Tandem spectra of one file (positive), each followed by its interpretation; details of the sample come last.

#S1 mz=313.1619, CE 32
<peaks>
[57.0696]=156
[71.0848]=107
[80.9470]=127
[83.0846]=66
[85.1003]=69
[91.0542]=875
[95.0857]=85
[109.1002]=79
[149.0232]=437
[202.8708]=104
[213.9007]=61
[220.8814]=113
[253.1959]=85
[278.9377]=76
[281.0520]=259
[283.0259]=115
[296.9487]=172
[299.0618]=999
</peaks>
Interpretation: Small ions: 95.0857 C7H11+, 91.0542 C7H7+, 57.0696 C4H9+. Often a marker: 91.0542 (benzyl or tropylium); isomers are possible. The spectrum may be mixed. Eluted at 15.2 min.

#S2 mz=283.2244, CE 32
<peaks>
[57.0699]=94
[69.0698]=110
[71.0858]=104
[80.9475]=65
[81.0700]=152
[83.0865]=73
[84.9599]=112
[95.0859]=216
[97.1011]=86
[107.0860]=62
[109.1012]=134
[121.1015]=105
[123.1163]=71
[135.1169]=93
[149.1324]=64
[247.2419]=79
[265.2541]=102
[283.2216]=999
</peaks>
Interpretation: Small ions: 81.0700 C6H9+, 71.0858 C5H11+, 69.0698 C5H9+, 57.0699 C4H9+. The spectrum may be mixed. Eluted at 15.2 min.

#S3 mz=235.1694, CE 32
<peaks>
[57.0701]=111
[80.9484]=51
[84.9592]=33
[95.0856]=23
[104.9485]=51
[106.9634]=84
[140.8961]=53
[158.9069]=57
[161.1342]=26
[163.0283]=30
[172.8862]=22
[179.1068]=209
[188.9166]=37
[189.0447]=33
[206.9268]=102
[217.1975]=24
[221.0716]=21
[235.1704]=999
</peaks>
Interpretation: Ion formula C15H23O2+; adduct and structure open. The spectrum may be mixed. Eluted at 15.2 min.

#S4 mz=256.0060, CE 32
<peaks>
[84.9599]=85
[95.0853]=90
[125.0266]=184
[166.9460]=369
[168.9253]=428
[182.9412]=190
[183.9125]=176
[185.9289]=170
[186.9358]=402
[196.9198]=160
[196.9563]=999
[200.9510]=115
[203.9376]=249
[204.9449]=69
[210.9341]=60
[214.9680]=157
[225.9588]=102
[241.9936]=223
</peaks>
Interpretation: Reads as inorganic or metal-containing ion. Eluted at 15.2 min.

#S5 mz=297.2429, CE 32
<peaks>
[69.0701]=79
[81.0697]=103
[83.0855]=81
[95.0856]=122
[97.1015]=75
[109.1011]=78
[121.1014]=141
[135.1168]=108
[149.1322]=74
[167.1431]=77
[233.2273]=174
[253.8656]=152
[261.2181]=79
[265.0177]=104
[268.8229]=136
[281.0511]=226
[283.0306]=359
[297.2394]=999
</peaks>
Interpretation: Precursor loses CH2O2 + H2O to 233.2273. Small ions: 167.1431 C11H19O+, 149.1322 C11H17+, 135.1168 C10H15+, 121.1014 C9H13+, 109.1011 C8H13+, 97.1015 C7H13+, 95.0856 C7H11+, 83.0855 C6H11+, 81.0697 C6H9+, 69.0701 C5H9+. The spectrum may be mixed. Eluted at 15.2 min.

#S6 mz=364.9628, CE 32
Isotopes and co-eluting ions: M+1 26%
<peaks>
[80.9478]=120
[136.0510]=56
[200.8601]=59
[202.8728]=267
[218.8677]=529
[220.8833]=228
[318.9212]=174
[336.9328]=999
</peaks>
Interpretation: Reads as inorganic or metal-containing ion. Eluted at 15.2 min.

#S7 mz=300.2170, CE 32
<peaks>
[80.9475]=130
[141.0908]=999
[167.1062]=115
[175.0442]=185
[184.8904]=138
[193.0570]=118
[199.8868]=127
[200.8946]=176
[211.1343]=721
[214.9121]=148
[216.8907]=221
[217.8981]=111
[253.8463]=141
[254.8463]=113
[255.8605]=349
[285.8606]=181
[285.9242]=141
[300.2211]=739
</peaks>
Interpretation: Small ions: 141.0908 C8H13O2+. The spectrum may be mixed. Eluted at 15.2 min.

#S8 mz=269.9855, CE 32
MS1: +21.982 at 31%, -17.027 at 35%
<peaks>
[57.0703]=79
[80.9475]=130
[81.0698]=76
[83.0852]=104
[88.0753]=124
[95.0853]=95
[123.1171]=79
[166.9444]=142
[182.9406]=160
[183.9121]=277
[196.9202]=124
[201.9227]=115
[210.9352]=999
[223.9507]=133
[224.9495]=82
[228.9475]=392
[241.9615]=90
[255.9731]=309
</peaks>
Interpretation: Reads as inorganic or metal-containing ion. Eluted at 15.2 min.

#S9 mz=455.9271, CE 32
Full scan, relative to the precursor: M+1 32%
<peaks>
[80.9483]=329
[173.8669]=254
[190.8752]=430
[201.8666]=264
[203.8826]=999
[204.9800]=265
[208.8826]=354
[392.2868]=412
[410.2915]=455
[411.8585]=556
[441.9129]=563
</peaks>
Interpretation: Reads as inorganic or metal-containing ion. Eluted at 15.2 min.

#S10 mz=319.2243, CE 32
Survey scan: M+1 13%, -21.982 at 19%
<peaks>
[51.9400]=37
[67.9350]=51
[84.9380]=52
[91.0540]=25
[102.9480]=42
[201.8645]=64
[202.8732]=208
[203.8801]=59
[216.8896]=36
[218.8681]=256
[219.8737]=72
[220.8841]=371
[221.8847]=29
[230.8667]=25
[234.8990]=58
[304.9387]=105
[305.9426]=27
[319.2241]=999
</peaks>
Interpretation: Best ion formula, uncertain: C18H32NaO3+. Another ion of the same compound would help confirm this. Eluted at 15.2 min.

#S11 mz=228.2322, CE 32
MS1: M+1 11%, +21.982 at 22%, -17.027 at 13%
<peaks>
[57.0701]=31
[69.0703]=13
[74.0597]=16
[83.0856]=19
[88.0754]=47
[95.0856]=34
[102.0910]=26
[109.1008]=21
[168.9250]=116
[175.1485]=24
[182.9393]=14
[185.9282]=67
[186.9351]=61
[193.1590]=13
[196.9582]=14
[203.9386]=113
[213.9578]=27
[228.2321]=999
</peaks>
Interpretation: Ion formula C14H30NO+; adduct and structure open. This scan alone may not settle the call. Eluted at 15.3 min.

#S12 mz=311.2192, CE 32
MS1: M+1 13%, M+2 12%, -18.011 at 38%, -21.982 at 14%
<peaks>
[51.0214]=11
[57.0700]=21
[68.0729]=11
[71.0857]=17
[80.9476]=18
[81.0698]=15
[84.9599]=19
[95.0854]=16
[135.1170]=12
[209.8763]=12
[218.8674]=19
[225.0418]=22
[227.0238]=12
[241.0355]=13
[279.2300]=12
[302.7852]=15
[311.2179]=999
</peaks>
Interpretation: Best ion formula, uncertain: C16H32NaO4+. This scan alone may not settle the call. Eluted at 15.3 min.

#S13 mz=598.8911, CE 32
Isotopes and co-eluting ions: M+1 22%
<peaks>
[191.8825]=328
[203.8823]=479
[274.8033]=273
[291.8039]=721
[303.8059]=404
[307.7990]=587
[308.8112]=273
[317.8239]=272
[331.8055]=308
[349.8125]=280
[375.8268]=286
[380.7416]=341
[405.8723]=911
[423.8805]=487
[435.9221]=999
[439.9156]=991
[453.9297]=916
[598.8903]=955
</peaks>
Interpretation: Reads as inorganic or metal-containing ion. Eluted at 15.3 min.

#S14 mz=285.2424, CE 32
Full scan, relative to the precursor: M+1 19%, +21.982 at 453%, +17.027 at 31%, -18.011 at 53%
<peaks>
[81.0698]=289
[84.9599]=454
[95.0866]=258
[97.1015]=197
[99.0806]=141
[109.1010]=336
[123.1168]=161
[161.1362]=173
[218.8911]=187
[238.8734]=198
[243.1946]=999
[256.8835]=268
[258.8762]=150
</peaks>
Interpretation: Best ion formula, uncertain: C17H33O3+. This scan alone may not settle the call. Eluted at 15.3 min.

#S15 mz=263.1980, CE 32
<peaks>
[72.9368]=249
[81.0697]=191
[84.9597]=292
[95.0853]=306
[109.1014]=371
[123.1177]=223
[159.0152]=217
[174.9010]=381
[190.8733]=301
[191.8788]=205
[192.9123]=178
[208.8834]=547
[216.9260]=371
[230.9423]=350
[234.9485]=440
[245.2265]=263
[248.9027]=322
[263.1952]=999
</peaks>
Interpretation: Reads as inorganic or metal-containing ion. The spectrum may be mixed. Eluted at 15.3 min.

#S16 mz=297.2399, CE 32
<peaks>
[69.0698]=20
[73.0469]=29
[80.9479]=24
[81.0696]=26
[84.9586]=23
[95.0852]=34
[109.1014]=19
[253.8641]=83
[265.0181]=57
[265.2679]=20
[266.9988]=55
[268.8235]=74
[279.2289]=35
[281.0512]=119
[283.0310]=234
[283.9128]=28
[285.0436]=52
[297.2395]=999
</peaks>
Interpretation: Small ions: 95.0852 C7H11+, 81.0696 C6H9+, 69.0698 C5H9+. The spectrum may be mixed. Eluted at 15.3 min.

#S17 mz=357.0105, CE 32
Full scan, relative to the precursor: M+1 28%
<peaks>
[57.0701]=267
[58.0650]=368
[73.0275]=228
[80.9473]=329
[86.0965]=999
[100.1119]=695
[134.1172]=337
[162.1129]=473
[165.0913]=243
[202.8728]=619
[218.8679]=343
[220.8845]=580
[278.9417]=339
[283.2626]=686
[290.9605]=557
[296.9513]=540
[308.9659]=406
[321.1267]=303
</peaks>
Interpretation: Reads as inorganic or metal-containing ion. This scan alone may not settle the call. Eluted at 15.3 min.

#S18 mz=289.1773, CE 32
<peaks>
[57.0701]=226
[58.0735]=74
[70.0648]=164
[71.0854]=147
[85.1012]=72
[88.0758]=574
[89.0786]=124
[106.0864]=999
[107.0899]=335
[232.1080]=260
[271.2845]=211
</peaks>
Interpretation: Small ions: 106.0864 C4H12NO2+, 88.0758 C4H10NO+, 85.1012 C6H13+, 71.0854 C5H11+, 70.0648 C4H8N+, 57.0701 C4H9+. Often a marker: 70.0648 (proline immonium); isomers are possible. The spectrum may be mixed. Eluted at 15.3 min.

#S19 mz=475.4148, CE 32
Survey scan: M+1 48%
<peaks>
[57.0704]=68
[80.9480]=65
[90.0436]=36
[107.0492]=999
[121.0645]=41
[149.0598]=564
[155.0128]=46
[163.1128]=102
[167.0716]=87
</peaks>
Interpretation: Likely octadecyl 3-(3-tert-butyl-4-hydroxyphenyl)propanoate, CCCCCCCCCCCCCCCCCCOC(=O)CCc1ccc(O)c(C(C)(C)C)c1 or a close isomer (C31H54O3, [M+H]+). Likely class: Fatty Acyls. Eluted at 15.3 min.
Candidates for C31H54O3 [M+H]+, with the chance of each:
octadecyl 3-(3-tert-butyl-4-hydroxyphenyl)propanoate, CCCCCCCCCCCCCCCCCCOC(=O)CCc1ccc(O)c(C(C)(C)C)c1: 71%
tetradecyl 3-(3,5-ditert-butyl-4-hydroxyphenyl)propanoate, CCCCCCCCCCCCCCOC(=O)CCc1cc(C(C)(C)C)c(O)c(C(C)(C)C)c1: 4%
not listed: 25%
Peak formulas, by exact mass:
57.0704 C4H9+
107.0492 C7H7O+
121.0645 C8H9O+
149.0598 C9H9O2+
163.1128 C11H15O+

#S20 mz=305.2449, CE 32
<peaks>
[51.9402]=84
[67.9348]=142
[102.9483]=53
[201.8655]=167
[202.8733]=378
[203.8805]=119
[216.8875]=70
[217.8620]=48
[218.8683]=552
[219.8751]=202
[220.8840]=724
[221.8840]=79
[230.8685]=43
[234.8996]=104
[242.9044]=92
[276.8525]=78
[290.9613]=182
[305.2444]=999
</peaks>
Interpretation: Ion formula C18H34NaO2+; adduct and structure open. Another ion of the same compound would help confirm this. Much of the strong signal is not assigned to this ion. The spectrum may be mixed. Eluted at 15.3 min.

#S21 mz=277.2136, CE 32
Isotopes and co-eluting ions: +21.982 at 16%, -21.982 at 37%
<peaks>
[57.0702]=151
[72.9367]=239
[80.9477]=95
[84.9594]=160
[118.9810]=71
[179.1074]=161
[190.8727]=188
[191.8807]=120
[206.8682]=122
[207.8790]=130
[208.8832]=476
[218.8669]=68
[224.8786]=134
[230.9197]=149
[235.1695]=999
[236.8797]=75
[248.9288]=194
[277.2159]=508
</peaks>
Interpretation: Ion formula C16H30NaO2+; adduct and structure open. Another ion of the same compound would help confirm this. Much of the strong signal is not assigned to this ion. Eluted at 15.3 min.

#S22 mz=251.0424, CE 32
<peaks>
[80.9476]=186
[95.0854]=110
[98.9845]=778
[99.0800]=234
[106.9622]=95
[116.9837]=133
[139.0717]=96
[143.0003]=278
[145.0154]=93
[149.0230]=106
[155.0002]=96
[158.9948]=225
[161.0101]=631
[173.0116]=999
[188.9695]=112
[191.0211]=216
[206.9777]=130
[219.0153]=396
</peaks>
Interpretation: Reads as metal adduct ion. The spectrum may be mixed. Eluted at 15.3 min.

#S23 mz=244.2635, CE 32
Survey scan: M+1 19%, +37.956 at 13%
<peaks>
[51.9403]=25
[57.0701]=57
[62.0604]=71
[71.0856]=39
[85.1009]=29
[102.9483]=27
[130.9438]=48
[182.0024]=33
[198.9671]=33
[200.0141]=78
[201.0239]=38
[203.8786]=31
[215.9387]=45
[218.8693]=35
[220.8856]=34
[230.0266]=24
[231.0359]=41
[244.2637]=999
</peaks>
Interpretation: Ion C15H34NO+, likely [M+H]+ of C15H33NO; structure open. Eluted at 15.3 min.

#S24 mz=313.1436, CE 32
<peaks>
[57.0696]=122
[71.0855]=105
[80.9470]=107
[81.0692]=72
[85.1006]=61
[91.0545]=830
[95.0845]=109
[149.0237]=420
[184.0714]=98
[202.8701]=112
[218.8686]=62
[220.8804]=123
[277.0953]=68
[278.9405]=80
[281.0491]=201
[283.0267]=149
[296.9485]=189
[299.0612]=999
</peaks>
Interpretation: Small ions: 91.0545 C7H7+, 71.0855 C5H11+, 57.0696 C4H9+. Often a marker: 91.0545 (benzyl or tropylium); isomers are possible. The spectrum may be mixed. Eluted at 15.3 min.

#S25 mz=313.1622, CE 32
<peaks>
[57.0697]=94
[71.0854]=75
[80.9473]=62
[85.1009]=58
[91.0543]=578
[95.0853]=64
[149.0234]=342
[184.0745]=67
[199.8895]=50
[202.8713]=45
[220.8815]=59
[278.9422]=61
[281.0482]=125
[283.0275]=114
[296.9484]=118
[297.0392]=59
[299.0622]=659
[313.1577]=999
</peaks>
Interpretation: Small ions: 95.0853 C7H11+, 91.0543 C7H7+, 85.1009 C6H13+, 71.0854 C5H11+, 57.0697 C4H9+. Often a marker: 91.0543 (benzyl or tropylium); isomers are possible. The spectrum may be mixed. Eluted at 15.3 min.

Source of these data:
Mass spectrometer: Thermo Q Exactive HF-X Orbitrap
Study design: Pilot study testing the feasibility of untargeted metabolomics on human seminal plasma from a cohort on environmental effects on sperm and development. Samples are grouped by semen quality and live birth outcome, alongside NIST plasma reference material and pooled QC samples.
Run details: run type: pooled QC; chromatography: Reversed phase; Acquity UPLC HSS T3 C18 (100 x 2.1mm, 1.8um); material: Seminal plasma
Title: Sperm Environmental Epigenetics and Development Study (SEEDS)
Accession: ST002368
